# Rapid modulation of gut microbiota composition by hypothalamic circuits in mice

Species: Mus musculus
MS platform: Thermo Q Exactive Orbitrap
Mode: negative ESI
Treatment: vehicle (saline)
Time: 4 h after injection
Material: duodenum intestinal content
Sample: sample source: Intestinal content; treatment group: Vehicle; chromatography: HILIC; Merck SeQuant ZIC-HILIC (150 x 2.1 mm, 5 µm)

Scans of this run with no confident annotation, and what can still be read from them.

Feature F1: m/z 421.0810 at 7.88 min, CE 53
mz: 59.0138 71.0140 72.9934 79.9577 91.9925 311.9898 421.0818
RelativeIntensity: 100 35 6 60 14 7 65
Low-mass fragments fit 72.9934 C2HO3-, 71.0140 C3H3O2-, 59.0138 C2H3O2-.

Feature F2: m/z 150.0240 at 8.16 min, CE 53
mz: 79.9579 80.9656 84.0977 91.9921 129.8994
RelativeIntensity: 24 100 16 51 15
Reads as inorganic or metal-containing ion. The spectrum may be mixed.

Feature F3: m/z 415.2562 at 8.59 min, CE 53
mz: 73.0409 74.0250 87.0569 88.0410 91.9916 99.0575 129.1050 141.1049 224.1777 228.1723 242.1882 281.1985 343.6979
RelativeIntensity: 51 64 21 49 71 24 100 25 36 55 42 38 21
Low-mass fragments fit 87.0569 C3H7N2O-, 74.0250 C2H4NO2-, 73.0409 C2H5N2O-.

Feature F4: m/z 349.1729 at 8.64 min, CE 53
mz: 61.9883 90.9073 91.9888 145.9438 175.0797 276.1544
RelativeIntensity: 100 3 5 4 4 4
Candidate ion formulas, none certain: C13H25N4O7-, score 0.10.

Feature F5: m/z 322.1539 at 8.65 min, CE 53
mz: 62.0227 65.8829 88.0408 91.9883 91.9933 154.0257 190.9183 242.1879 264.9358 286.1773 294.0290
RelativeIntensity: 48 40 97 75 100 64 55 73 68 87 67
Composition C13H25ClN3O4-; not identified further. This ion alone may not settle the call. Much of the strong signal is not assigned to this ion.

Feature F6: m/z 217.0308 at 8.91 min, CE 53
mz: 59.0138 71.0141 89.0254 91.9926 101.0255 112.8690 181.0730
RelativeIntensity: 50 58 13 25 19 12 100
Low-mass fragments fit 71.0141 C3H3O2-, 59.0138 C2H3O2-. The spectrum may be mixed.

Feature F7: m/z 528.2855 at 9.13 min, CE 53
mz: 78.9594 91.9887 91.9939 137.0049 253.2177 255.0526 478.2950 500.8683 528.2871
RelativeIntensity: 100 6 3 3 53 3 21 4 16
Tentatively the lipid LPC 16:1 (C24H48NO7P, [M+Cl]-).
Annotated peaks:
253.2177 C16H29O2-
528.2871 C24H48ClNO7P- (precursor)

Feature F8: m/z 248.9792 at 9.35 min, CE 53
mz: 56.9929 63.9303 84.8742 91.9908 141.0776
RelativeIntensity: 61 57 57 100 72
Reads as inorganic or metal-containing ion. A better scan would help confirm this.

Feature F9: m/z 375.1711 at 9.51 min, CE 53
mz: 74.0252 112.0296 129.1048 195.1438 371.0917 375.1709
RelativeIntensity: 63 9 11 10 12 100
Low-mass fragments fit 74.0252 C2H4NO2-. Candidate ion formulas, none certain: C23H23N2O3-, score 0.15.

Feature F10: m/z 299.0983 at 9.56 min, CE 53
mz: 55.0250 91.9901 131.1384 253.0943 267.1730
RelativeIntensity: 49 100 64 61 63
Best ion formula, uncertain: C10H19O10-. Much of the strong signal is not assigned to this ion.

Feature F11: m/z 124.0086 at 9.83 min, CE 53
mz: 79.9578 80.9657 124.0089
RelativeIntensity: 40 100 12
Reads as inorganic or metal-containing ion.

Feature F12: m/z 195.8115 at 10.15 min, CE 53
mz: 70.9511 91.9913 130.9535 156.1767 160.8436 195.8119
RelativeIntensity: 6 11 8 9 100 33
Reads as inorganic or metal-containing ion.

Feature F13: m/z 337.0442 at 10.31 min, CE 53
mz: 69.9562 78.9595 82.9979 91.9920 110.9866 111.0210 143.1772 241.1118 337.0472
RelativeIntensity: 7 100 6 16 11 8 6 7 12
Candidate ion formulas, none certain: C17H12ClF2O3-, score 0.12.

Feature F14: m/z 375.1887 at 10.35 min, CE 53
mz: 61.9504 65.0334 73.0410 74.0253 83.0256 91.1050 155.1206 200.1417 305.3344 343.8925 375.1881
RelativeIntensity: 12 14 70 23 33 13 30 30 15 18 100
Low-mass fragments fit 83.0256 C3H3N2O-, 74.0253 C2H4NO2-, 73.0410 C2H5N2O-. Candidate ion formulas, none certain: C15H27N4O7-, score 0.42.

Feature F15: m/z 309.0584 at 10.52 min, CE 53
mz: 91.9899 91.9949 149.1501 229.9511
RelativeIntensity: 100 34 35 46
Composition C10H17N2O5S2-; not identified further. A better scan would help confirm this.
